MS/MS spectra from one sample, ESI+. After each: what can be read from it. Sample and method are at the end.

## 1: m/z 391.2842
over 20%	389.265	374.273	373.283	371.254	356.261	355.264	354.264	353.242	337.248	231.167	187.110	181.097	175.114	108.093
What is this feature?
Ion C24H39O4+, likely [M+H]+ of C24H38O4; structure open. Much of the strong signal is not assigned to this ion. Elutes at 5.8 min.

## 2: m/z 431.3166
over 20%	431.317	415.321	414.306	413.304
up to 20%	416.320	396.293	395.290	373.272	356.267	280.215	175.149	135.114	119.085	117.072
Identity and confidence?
Best ion formula, uncertain: C27H43O4+. Elutes at 5.8 min.
Peak assignments: 119.085 = C9H11+ | 175.149 = C13H19+ | 373.272 = C24H37O3+ loss of C3H6O | 395.290 = C27H39O2+ loss of 2 H2O | 413.304 = C27H41O3+ loss of H2O | 431.317 = C27H43O4+ (precursor)

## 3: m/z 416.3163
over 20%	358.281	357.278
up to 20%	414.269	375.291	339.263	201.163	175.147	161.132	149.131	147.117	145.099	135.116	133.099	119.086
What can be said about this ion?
Composition C26H42NO3+; not identified further. Class: Steroids and steroid derivatives. A better scan would help confirm this. Elutes at 5.8 min.
Peak assignments: 119.086 = C9H11+ | 135.116 = C10H15+ | 147.117 = C11H15+ | 149.131 = C11H17+ | 161.132 = C12H17+ | 175.147 = C13H19+ | 201.163 = C15H21+ | 357.278 = C24H37O2+ loss of C2H5NO | 375.291 = C24H39O3+ loss of C2H3N

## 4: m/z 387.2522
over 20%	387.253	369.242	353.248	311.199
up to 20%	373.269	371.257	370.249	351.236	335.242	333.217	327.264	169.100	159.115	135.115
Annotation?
Composition C24H35O4+; not identified further. Elutes at 5.8 min.

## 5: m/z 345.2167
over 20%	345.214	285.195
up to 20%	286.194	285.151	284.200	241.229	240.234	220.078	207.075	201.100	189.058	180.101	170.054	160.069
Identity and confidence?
Best ion formula, uncertain: C20H29N2O3+. Elutes at 5.9 min.
Peak assignments: 180.101 = C10H14NO2+ loss of C10H15NO | 201.100 = C12H13N2O+ loss of C8H16O2 | 207.075 = C10H11N2O3+ loss of C10H18 | 284.200 = C19H26NO+ loss of CH3NO2 | 285.195 = C18H25N2O+ loss of C2H4O2 | 345.214 = C20H29N2O3+ (precursor)

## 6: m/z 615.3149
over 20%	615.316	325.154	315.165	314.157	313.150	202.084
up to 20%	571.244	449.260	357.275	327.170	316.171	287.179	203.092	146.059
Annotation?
[M+Na]+ of C33H44N4O6; best candidate, uncertain: Urobilinogen, CCC1=C(C)C(Cc2[nH]c(Cc3[nH]c(CC4NC(=O)C(C)=C4CC)c(C)c3CCC(=O)O)c(CCC(=O)O)c2C)NC1=O. Class: Tetrapyrroles and derivatives. Elutes at 5.9 min.
Peak assignments: 146.059 = C9H8NO+ | 202.084 = C10H13NNaO2+ | 287.179 = C22H23+ | 615.316 = C33H44N4NaO6+ (precursor)
Structure candidates for C33H44N4O6 [M+Na]+, most likely first: Urobilinogen, CCC1=C(C)C(Cc2[nH]c(Cc3[nH]c(CC4NC(=O)C(C)=C4CC)c(C)c3CCC(=O)O)c(CCC(=O)O)c2C)NC1=O, p=0.53 | CCC1=C(C)C(Cc2[nH]c(Cc3[nH]c(CC4NC(=O)C(CC)=C4C)c(C)c3CCC(=O)O)c(CCC(=O)O)c2C)NC1=O, p=0.16 | not listed, p=0.31

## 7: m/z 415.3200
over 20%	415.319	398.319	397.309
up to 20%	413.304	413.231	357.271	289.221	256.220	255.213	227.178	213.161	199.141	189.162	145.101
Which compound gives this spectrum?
Ion C27H43O3+, likely [M+H]+ of C27H42O3; structure open. Elutes at 5.9 min.
Peak assignments: 145.101 = C11H13+ | 189.162 = C14H21+ | 227.178 = C17H23+ loss of C10H20O3 | 397.309 = C27H41O2+ loss of H2O | 415.319 = C27H43O3+ (precursor)

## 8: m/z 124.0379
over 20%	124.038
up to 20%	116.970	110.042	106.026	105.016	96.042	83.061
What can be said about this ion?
Best ion formula, uncertain: C6H6NO2+. A better scan would help confirm this. Elutes at 6.0 min.

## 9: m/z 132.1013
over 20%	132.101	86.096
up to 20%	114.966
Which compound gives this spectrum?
[M+H]+ of C6H13NO2; a weak lead is Leucine, CC(C)CC(N)C(=O)O or something close to it. Class: Carboxylic acids and derivatives. A better scan would help confirm this. Elutes at 6.0 min.
Peak assignments: 86.096 = C5H12N+ loss of CH2O2 | 132.101 = C6H14NO2+ (precursor)
Structure candidates for C6H13NO2 [M+H]+, most likely first: Leucine, CC(C)CC(N)C(=O)O, p=0.55 | Isoleucine, CCC(C)C(N)C(=O)O, p=0.04 | not listed, p=0.41

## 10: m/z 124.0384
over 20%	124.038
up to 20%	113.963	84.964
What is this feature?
Composition C6H6NO2+; not identified further. A better scan would help confirm this. Elutes at 6.0 min.

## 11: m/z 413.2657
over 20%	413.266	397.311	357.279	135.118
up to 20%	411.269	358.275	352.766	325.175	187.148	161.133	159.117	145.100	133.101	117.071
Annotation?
Best ion formula, uncertain: C24H38NaO4+. A better scan would help confirm this. Elutes at 6.0 min.

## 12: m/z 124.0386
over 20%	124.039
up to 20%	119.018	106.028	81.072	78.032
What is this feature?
Composition C6H6NO2+; not identified further. A better scan would help confirm this. Elutes at 6.0 min.

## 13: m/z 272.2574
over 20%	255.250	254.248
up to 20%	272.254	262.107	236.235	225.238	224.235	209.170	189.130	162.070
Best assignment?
Composition C16H34NO2+; not identified further. A better scan would help confirm this. Elutes at 6.1 min.
Peak assignments: 236.235 = C16H30N+ loss of 2 H2O | 254.248 = C16H32NO+ loss of H2O | 272.254 = C16H34NO2+ (precursor)

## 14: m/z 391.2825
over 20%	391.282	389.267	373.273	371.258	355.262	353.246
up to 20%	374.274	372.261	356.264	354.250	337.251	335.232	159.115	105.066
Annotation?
Composition C24H39O4+; not identified further. Elutes at 6.1 min.

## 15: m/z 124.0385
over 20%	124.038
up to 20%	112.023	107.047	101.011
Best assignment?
Best ion formula, uncertain: C6H6NO2+. Elutes at 6.1 min.

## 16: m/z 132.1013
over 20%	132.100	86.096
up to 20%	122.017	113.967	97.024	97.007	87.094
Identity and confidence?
[M+H]+ of C6H13NO2; a weak lead is Leucine, CC(C)CC(N)C(=O)O or something close to it. Class: Carboxylic acids and derivatives. Elutes at 6.1 min.
Peak assignments: 86.096 = C5H12N+ loss of CH2O2 | 132.100 = C6H14NO2+ (precursor)
Structure candidates for C6H13NO2 [M+H]+, most likely first: Leucine, CC(C)CC(N)C(=O)O, p=0.59 | Isoleucine, CCC(C)C(N)C(=O)O, p=0.07 | not listed, p=0.34

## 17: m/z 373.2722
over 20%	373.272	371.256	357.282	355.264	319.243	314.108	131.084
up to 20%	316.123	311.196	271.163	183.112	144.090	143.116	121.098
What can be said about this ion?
Composition C24H37O3+; not identified further. Elutes at 6.1 min.

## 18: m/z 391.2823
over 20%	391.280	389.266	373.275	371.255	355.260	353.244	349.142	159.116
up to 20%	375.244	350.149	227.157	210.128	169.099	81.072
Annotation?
Ion C24H39O4+, likely [M+H]+ of C24H38O4; structure open. Elutes at 6.1 min.

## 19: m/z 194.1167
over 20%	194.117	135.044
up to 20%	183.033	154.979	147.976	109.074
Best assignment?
Composition C11H16NO2+; not identified further. Elutes at 6.1 min.

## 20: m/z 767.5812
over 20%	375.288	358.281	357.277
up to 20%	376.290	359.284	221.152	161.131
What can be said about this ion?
[M+H]+ of C48H78O7; a weak lead is CC(CCC(=O)OC1CCC2(C)C(CCC3C2CC(O)C2(C)C(C(C)CCC(=O)O)CCC32)C1)C1CCC2C3CCC4CC(O)CCC4(C)C3CC(O)C12C or something close to it. Class: Steroids and steroid derivatives. Elutes at 6.2 min.
Peak assignments: 161.131 = C12H17+ | 221.152 = C14H21O2+ | 357.277 = C24H37O2+ | 375.288 = C24H39O3+
Structure candidates for C48H78O7 [M+H]+, most likely first: CC(CCC(=O)OC1CCC2(C)C(C1)CC(O)C1C2CCC2(C)C(C(C)CCC(=O)O)CCC12)C1CCC2C3C(O)CC4CC(O)CCC4(C)C3CCC12C, p=0.12 | CC(CCC(=O)OC1CCC2(C)C(CCC3C2CC(O)C2(C)C(C(C)CCC(=O)O)CCC32)C1)C1CCC2C3CCC4CC(O)CCC4(C)C3CC(O)C12C, p=0.08 | CC(CCC(=O)O)C1CCC2C3C(O)CC4CC(OC(=O)CCC(C)C5CCC6C7CCC8CC(O)CCC8(C)C7CC(O)C56C)CCC4(C)C3CCC12C, p=0.03 | CC(CCC(=O)OC1CCC2(C)C(C1)CC(O)C1C2CCC2(C)C(C(C)CCC(=O)O)CCC12)C1CCC2C3CC(O)C4CC(O)CCC4(C)C3CCC12C, p=0.03 | CC(CCC(=O)OC1CC2CC(O)CCC2(C)C2CCC3(C)C(C(C)CCC(=O)O)CCC3C12)C1CCC2C3C(O)CC4CC(O)CCC4(C)C3CCC12C, p=0.03 | not listed, p=0.71

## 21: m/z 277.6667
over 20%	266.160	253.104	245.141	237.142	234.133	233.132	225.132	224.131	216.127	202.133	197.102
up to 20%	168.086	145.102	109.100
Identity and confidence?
No confident match or formula. Elutes at 6.2 min.

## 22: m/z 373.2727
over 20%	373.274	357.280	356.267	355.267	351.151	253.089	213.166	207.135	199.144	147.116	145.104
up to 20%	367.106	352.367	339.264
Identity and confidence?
Composition C24H37O3+; not identified further. Elutes at 6.3 min.

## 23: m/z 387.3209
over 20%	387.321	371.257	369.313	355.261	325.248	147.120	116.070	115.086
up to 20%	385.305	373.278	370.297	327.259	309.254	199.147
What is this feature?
Best ion formula, uncertain: C21H43N2O4+. A better scan would help confirm this. Elutes at 6.4 min.

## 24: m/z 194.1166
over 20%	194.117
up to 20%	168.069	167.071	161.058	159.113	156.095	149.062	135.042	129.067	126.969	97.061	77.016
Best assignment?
Best ion formula, uncertain: C11H16NO2+. Elutes at 6.4 min.

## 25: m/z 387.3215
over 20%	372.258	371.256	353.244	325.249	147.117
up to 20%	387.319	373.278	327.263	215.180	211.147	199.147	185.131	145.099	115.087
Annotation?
Composition C21H43N2O4+; not identified further. A better scan would help confirm this. Much of the strong signal is not assigned to this ion. Elutes at 6.4 min.

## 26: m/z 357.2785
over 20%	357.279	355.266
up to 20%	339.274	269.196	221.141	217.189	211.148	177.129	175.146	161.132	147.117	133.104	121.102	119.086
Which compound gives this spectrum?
Best ion formula, uncertain: C24H37O2+. Elutes at 6.4 min.

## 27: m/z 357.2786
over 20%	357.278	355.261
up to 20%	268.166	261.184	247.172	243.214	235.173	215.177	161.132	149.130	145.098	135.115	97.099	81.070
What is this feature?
Best ion formula, uncertain: C24H37O2+. Elutes at 6.4 min.

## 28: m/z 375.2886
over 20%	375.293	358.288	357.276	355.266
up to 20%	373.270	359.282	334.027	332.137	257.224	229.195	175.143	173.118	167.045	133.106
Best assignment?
Composition C24H39O3+; not identified further. Elutes at 6.4 min.

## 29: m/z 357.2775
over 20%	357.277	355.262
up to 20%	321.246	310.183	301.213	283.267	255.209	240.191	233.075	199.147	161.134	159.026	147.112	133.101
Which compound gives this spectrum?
Best ion formula, uncertain: C24H37O2+. Elutes at 6.4 min.

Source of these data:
Source: Mus musculus
Acquired on: maXis
Time: 6 months
Material: feces
Extract: ethanol-water (9:1)
Health: obese only
Genotype: wild type
Treatment: high-fat diet
Strain: C57Bl/6
Method: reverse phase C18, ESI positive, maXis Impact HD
Antibiotics: none
Dataset: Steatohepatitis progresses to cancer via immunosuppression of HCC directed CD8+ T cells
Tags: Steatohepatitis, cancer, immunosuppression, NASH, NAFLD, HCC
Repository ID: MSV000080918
